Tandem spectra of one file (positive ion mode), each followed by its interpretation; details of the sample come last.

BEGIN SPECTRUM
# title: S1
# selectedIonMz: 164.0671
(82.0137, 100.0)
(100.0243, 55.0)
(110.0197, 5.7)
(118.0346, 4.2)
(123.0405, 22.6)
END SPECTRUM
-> Probably not a sample metabolite as such: magnesium adduct ion, MgC6H10N3O+.

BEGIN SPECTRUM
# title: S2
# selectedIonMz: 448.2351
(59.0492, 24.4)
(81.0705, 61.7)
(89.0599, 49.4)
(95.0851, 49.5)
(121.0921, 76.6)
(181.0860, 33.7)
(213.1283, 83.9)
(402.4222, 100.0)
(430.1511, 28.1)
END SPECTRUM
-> Low-mass fragments fit 95.0851 C7H11+, 89.0599 C4H9O2+, 81.0705 C6H9+, 59.0492 C3H7O+. Commonly read as 89.0599 (polyethylene glycol unit), though other structures fit.

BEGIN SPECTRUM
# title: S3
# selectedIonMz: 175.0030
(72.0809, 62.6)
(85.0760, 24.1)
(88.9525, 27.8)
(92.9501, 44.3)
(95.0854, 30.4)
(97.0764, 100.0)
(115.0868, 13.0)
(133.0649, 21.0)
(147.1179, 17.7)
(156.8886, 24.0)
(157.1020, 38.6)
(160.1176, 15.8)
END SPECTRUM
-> Not annotated.

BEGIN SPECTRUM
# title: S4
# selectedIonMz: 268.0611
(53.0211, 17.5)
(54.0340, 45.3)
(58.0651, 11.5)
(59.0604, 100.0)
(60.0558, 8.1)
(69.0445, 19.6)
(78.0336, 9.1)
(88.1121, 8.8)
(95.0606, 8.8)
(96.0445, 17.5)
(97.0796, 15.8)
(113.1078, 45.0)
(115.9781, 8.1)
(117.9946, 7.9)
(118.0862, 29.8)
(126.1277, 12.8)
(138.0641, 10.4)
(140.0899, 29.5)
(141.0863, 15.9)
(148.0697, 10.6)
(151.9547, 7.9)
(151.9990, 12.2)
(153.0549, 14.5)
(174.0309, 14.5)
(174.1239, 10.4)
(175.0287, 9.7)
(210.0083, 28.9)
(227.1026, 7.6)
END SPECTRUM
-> Low-mass fragments fit 118.0862 C5H12NO2+, 113.1078 C6H13N2+, 96.0445 C5H6NO+, 95.0606 C5H7N2+, 88.1121 C5H14N+, 78.0336 C5H4N+, 69.0445 C3H5N2+, 59.0604 C2H7N2+, 58.0651 C3H8N+, 54.0340 C3H4N+.

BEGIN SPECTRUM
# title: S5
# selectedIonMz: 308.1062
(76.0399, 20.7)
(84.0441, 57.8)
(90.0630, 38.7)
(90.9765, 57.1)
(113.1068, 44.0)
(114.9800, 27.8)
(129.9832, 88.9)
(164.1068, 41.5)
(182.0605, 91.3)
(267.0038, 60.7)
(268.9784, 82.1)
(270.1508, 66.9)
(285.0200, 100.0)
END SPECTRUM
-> Low-mass fragments fit 164.1068 C10H14NO+, 113.1068 C6H13N2+, 84.0441 C4H6NO+, 76.0399 C2H6NO2+. Commonly read as 84.0441 (glutamate or glutamine fragment), though other structures fit.

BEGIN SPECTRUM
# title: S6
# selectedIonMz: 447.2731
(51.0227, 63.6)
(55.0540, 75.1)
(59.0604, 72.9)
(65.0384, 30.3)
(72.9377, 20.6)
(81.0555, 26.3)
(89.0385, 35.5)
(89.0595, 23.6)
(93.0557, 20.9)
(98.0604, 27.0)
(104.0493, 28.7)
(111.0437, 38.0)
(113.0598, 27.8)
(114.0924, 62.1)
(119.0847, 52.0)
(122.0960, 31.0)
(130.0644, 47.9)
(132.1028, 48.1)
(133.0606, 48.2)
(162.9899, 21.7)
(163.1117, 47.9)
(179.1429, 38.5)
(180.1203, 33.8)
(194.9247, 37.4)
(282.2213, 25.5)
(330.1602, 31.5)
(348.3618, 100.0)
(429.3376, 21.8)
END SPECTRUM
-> Low-mass fragments fit 163.1117 C11H15O+, 130.0644 C9H8N+, 122.0960 C8H12N+, 119.0847 C9H11+, 113.0598 C6H9O2+, 104.0493 C7H6N+, 98.0604 C5H8NO+, 89.0595 C4H9O2+, 89.0385 C7H5+, 65.0384 C5H5+, 59.0604 C2H7N2+, 55.0540 C4H7+, 51.0227 C4H3+. Commonly read as 130.0644 (indole methylene), 89.0595 (polyethylene glycol unit), though other structures fit.

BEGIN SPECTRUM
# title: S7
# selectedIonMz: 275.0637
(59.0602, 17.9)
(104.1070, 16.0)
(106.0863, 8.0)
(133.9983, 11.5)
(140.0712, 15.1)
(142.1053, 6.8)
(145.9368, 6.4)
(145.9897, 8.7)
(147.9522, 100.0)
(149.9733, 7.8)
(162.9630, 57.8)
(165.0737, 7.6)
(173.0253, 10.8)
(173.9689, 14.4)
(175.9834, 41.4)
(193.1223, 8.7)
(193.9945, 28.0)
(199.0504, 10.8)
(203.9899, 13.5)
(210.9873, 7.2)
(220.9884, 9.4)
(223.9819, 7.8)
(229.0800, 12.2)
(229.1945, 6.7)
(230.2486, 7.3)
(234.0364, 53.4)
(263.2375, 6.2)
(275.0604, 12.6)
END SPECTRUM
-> Low-mass fragments fit 140.0712 C7H10NO2+, 106.0863 C4H12NO2+, 59.0602 C2H7N2+. Ranked ion formulas (unconfirmed): C9H15N4O2S2+ 0.21.

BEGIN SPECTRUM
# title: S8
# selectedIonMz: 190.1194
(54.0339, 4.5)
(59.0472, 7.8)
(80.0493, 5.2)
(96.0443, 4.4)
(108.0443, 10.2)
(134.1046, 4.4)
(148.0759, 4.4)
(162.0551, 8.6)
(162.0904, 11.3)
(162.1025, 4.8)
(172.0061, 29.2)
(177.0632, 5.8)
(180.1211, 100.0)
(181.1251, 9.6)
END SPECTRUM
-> Low-mass fragments fit 80.0493 C5H6N+.

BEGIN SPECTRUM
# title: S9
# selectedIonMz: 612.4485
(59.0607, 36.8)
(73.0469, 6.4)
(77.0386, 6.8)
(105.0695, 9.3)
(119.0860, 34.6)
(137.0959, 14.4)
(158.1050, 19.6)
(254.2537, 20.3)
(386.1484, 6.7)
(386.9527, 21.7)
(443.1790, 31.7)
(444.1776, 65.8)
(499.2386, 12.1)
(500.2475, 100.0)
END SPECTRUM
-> Low-mass fragments fit 137.0959 C9H13O+, 119.0860 C9H11+, 105.0695 C8H9+, 77.0386 C6H5+, 59.0607 C2H7N2+.

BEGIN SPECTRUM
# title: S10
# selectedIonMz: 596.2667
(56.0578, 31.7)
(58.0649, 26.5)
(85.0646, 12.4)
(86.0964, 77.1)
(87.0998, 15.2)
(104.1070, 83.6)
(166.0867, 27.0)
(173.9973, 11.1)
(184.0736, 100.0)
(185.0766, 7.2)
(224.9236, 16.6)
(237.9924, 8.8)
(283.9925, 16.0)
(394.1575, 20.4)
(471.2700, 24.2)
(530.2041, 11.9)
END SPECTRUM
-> Low-mass fragments fit 166.0867 C9H12NO2+, 104.1070 C5H14NO+, 86.0964 C5H12N+, 85.0646 C5H9O+, 58.0649 C3H8N+. Commonly read as 104.1070 (choline), though other structures fit. Ranked ion formulas (unconfirmed): C24H42N3O14+ 0.12.

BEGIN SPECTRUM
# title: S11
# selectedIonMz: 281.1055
(60.0808, 100.0) [C3H10N+]
(70.0647, 15.5) [C4H8N+]
(79.0289, 35.0) [C4H3N2+]
(133.1005, 35.1) [C10H13+ (loss of C4H5ClN2O2)]
(135.0551, 18.8) [C7H7N2O+ (loss of C7H11ClO)]
(180.0210, 80.7) [C9H7ClNO+ (loss of C5H11NO)]
(195.9962, 14.1)
(222.0316, 50.8) [C11H9ClNO2+ (loss of C3H9N)]
END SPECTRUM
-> Ion C14H18ClN2O2+, likely [M]+ of C14H18ClN2O2; structure open.
Ranked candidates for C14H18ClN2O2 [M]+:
  C[N+](C)(C)C(Cc1c[nH]c2ccc(Cl)cc12)C(=O)O (in silico): 0.07
  C[N+](C)(C)C(Cc1c[nH]c2c(Cl)cccc12)C(=O)O (in silico): 0.05
  none of these: 0.88

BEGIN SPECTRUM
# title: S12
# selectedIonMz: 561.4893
(55.0537, 47.1) [C4H7+]
(57.0696, 55.4) [C4H9+]
(59.0608, 77.1)
(69.0696, 49.7) [C5H9+]
(94.0738, 28.5)
(95.0854, 100.0) [C7H11+]
(109.1010, 57.0) [C8H13+]
(119.0845, 30.3) [C9H11+]
(123.1173, 92.7) [C9H15+]
(135.1165, 35.2) [C10H15+]
(145.1008, 34.8) [C11H13+]
(147.1167, 30.7) [C11H15+]
(153.0521, 28.7)
(163.1127, 29.4)
(181.1232, 29.9) [C11H17O2+]
(187.1482, 31.5) [C14H19+]
(191.1794, 61.2) [C14H23+]
(195.1380, 27.3) [C12H19O2+]
(218.1999, 57.1)
(251.2054, 40.2)
(277.2162, 45.1) [C18H29O2+]
(327.1761, 33.9)
(362.2762, 43.3)
(445.2204, 32.2)
(479.4264, 32.9) [C34H55O+ (loss of C2H10O3)]
(503.3140, 46.2)
(525.4676, 47.4) [C36H61O2+ (loss of 2 H2O)]
(561.4853, 29.1) [C36H65O4+ (precursor)]
END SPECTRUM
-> Tentative composition C36H65O4+.

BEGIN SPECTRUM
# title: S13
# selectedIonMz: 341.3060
(55.0543, 14.3) [C4H7+]
(57.0334, 28.7) [C3H5O+]
(57.0698, 100.0) [C4H9+]
(67.0540, 11.0) [C5H7+]
(69.0698, 11.1) [C5H9+]
(71.0855, 58.3) [C5H11+]
(73.0468, 12.4)
(81.0699, 15.9) [C6H9+]
(83.0855, 11.1) [C6H11+]
(85.1010, 52.0) [C6H13+]
(95.0854, 27.7) [C7H11+]
(97.1011, 7.8) [C7H13+]
(99.1169, 5.4) [C7H15+]
(103.0753, 4.3) [C5H11O2+]
(109.1013, 16.3) [C8H13+]
(111.1166, 13.4) [C8H15+]
(123.1165, 8.9) [C9H15+]
(125.1325, 5.5) [C9H17+]
(324.9862, 4.4)
(341.3055, 56.2) [C21H41O3+ (precursor)]
END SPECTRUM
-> Likely the lipid MG 18:0 (C21H42O4, [M+H-H2O]+).

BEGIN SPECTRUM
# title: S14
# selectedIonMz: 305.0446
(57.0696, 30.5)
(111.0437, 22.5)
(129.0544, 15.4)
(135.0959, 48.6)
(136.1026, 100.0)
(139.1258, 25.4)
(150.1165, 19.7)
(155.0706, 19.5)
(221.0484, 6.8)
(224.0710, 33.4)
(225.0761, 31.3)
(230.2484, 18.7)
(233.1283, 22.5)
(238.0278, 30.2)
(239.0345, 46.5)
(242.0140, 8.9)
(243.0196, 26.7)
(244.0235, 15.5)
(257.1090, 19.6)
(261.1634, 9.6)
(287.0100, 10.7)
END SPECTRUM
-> Low-mass fragments fit 155.0706 C8H11O3+, 129.0544 C6H9O3+, 57.0696 C4H9+.

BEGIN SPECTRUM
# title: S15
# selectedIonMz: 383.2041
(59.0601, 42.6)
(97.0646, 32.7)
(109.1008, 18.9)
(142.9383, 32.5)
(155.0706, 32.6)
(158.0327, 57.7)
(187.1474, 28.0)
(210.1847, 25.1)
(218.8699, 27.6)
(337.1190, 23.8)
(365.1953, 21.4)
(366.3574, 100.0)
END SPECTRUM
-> Low-mass fragments fit 155.0706 C8H11O3+, 109.1008 C8H13+, 97.0646 C6H9O+, 59.0601 C2H7N2+.

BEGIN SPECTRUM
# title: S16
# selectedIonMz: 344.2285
(89.0596, 100.0) [C4H9O2+ (*CCOCCO)]
(133.0863, 25.2) [C6H13O3+ (*CCOCCOCCO)]
END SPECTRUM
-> heptaethylene glycol, OCCOCCOCCOCCOCCOCCOCCO; C14H30O8, [M+NH4]+. No standard was run. Likely class: Organooxygen compounds.
Ranked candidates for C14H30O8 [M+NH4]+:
  heptaethylene glycol, OCCOCCOCCOCCOCCOCCOCCO: 0.97
  none of these: 0.03

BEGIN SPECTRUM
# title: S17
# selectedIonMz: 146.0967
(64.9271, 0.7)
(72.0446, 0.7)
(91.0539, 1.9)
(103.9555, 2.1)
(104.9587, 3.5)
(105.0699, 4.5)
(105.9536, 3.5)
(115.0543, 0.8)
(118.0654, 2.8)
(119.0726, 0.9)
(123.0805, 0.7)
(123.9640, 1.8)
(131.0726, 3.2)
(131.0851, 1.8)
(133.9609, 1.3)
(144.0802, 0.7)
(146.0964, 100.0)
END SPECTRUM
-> Ion formula C10H12N+; adduct and structure open.

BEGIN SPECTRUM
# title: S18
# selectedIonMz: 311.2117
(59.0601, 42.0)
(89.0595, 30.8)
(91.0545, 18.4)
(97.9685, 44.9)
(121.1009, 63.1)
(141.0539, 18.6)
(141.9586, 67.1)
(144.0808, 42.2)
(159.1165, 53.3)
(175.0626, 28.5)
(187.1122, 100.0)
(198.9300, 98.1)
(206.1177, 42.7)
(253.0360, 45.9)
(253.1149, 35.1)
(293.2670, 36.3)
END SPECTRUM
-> Low-mass fragments fit 159.1165 C12H15+, 144.0808 C10H10N+, 121.1009 C9H13+, 91.0545 C7H7+, 89.0595 C4H9O2+, 59.0601 C2H7N2+. Commonly read as 91.0545 (benzyl or tropylium), 89.0595 (polyethylene glycol unit), though other structures fit.

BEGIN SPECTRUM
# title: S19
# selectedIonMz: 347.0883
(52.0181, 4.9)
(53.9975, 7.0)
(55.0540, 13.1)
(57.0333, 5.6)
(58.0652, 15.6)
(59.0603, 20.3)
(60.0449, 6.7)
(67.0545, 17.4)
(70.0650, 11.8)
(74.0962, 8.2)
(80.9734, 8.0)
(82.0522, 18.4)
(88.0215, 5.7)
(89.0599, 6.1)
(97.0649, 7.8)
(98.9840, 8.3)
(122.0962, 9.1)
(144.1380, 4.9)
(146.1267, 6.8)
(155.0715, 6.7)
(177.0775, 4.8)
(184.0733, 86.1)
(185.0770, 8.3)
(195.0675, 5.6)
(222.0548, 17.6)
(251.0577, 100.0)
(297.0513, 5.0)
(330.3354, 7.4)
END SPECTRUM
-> Ranked ion formulas (unconfirmed): C16H15N2O7+ 0.70. The first would be C16H14N2O7 as [M+H]+. If C16H15N2O7+: main product ions: 297.0513 C15H9N2O5+, 222.0548 C14H8NO2+, 97.0649 C6H9O+, 89.0599 C4H9O2+, 70.0650 C4H8N+, 67.0545 C5H7+, 60.0449 C2H6NO+, 59.0603 C2H7N2+, 58.0652 C3H8N+, 57.0333 C3H5O+, 55.0540 C4H7+, 53.9975 C2NO+, 52.0181 C3H2N+.
